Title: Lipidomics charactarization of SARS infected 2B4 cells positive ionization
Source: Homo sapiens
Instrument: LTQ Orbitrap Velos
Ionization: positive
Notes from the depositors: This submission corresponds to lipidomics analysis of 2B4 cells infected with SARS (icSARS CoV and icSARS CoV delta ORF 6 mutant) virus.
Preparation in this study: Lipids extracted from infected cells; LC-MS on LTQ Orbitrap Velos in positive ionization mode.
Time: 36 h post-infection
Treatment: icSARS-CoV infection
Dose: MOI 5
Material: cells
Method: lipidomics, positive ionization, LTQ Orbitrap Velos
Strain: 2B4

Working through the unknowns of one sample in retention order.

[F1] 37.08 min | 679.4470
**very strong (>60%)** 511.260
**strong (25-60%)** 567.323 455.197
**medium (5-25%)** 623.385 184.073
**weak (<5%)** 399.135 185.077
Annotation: Likely formula C42H63O5P ([M+H]+, ion C42H64O5P+). Class: Organic phosphoric acids and derivatives. (p = 0.81).
Annotated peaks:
  623.385 C38H56O5P+ (C4H8 lost)
  567.323 C34H48O5P+
  511.260 C30H40O5P+
  455.197 C26H32O5P+

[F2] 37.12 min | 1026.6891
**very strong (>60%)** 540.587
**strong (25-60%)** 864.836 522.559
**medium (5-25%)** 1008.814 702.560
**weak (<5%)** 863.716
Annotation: Ion formula probably C52H100NO18+. A better scan would help confirm this. Some main peaks are unassigned, so the spectrum may be mixed.

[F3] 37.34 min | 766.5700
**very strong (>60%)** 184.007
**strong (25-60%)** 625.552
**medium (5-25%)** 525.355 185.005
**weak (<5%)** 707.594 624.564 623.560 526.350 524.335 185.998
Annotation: Ion formula probably C44H81NO7P+. A better scan would help confirm this. (p = 0.71).
Annotated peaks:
  625.552 C42H73O3+

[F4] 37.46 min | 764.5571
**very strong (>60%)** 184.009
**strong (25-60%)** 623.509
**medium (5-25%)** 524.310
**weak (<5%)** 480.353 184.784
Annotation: Ion formula probably C44H79NO7P+. A better scan would help confirm this.

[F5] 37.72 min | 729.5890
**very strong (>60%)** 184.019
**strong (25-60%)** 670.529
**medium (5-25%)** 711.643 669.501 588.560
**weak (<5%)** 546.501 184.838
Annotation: Ion formula probably C41H82N2O6P+. A better scan would help confirm this.

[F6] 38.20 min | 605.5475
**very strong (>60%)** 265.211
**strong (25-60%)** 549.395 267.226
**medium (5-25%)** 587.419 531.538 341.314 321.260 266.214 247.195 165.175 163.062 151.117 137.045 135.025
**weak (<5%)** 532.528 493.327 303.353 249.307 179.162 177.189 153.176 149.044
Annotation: The ion is C39H73O4+. A better scan would help confirm this. Some main peaks are unassigned, so the spectrum may be mixed.

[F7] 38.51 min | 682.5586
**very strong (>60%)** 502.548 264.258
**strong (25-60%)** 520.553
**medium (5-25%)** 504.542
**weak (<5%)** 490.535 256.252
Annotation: Ion formula probably C40H76NO7+. A better scan would help confirm this.

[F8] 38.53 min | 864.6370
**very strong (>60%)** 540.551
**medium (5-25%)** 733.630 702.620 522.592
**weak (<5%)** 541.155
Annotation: The ion is C46H90NO13+. A better scan would help confirm this.

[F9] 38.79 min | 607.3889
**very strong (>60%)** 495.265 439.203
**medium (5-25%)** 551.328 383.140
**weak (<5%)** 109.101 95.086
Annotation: Likely formula C38H55O4P ([M+H]+, ion C38H56O4P+). Class: Organic phosphoric acids and derivatives. (p = 0.88).
Annotated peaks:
  551.328 C34H48O4P+ (C4H8 lost)
  495.265 C30H40O4P+
  439.203 C26H32O4P+
  383.140 C22H24O4P+
Ranked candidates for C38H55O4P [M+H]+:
  CC(C)(C)c1ccc(OP(=O)(Oc2ccc(C(C)(C)C)cc2C(C)(C)C)Oc2ccc(C(C)(C)C)cc2C(C)(C)C)cc1 (in silico), p=16%
  (2-tert-butylphenyl) bis(2,4-ditert-butylphenyl) phosphate, CC(C)(C)c1ccc(OP(=O)(Oc2ccccc2C(C)(C)C)Oc2ccc(C(C)(C)C)cc2C(C)(C)C)c(C(C)(C)C)c1, p=4%
  something else, p=80%

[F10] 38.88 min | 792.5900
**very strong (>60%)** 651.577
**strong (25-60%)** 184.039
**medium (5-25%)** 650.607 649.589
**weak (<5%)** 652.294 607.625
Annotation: Ion formula probably C46H83NO7P+.

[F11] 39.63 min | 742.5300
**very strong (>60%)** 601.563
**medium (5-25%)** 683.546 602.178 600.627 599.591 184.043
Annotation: Ion formula probably C39H78NNaO8P+. A better scan would help confirm this. (p = 0.72)

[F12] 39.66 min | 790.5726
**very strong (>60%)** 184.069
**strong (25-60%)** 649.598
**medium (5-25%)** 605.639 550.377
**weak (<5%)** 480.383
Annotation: Ion formula probably C46H81NO7P+. A better scan would help confirm this. Some main peaks are unassigned, so the spectrum may be mixed.

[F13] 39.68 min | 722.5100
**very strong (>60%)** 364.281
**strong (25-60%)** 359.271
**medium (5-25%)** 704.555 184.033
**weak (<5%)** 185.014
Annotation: Ion formula probably C41H73NO7P+.

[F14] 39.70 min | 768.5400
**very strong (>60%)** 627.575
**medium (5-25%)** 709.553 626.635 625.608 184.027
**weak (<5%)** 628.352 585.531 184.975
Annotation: Ion formula probably C43H77NO8P+. What was isolated is the M+2 isotope of that ion.

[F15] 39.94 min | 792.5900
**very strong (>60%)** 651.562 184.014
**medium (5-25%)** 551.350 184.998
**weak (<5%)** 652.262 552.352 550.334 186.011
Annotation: Ion formula probably C46H83NO7P+. A better scan would help confirm this. (p = 0.67).
Annotated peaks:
  551.350 C31H52O6P+

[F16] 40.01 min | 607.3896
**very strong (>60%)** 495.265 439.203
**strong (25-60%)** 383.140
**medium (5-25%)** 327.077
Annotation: Likely formula C38H55O4P ([M+H]+, ion C38H56O4P+). (p = 0.86).
Annotated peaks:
  495.265 C30H40O4P+
  439.203 C26H32O4P+
  383.140 C22H24O4P+
  327.077 C18H16O4P+
Ranked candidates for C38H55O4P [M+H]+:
  CC(C)(C)c1ccc(OP(=O)(Oc2ccc(C(C)(C)C)cc2C(C)(C)C)Oc2ccc(C(C)(C)C)cc2C(C)(C)C)cc1 (in silico), p=16%
  (2-tert-butylphenyl) bis(2,4-ditert-butylphenyl) phosphate, CC(C)(C)c1ccc(OP(=O)(Oc2ccccc2C(C)(C)C)Oc2ccc(C(C)(C)C)cc2C(C)(C)C)c(C(C)(C)C)c1, p=4%
  something else, p=80%

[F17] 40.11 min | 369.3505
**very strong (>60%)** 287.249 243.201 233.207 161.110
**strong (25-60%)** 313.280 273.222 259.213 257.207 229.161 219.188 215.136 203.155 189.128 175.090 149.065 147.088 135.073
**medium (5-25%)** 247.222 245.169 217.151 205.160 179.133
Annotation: Ion formula probably C27H45+. A better scan would help confirm this. Some main peaks are unassigned, so the spectrum may be mixed.

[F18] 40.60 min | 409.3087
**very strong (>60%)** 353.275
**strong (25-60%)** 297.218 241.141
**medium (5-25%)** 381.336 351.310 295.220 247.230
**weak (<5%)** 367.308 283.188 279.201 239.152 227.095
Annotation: Ion formula probably C28H41O2+. A better scan would help confirm this. Some main peaks are unassigned, so the spectrum may be mixed.

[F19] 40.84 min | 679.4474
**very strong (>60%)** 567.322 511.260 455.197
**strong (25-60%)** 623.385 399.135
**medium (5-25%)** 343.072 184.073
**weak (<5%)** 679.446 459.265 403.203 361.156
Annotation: Likely formula C42H63O5P ([M+H]+, ion C42H64O5P+). Class: Organic phosphoric acids and derivatives. (p = 0.81).
Annotated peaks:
  679.446 C42H64O5P+ (precursor)
  623.385 C38H56O5P+ (C4H8 lost)
  567.322 C34H48O5P+
  511.260 C30H40O5P+
  459.265 C27H40O4P+
  455.197 C26H32O5P+
  399.135 C22H24O5P+
  343.072 C18H16O5P+

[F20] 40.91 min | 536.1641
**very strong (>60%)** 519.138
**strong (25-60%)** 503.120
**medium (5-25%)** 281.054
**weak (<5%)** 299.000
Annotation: Likely siloxane background ion. A better scan would help confirm this. (p = 0.93)

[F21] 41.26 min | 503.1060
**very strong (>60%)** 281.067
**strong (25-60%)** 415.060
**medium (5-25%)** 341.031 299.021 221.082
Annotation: Likely siloxane background ion. A better scan would help confirm this. (p = 0.93)

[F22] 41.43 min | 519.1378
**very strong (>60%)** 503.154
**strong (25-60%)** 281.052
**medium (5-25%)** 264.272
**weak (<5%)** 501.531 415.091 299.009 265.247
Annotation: Likely siloxane background ion. (p = 0.95)
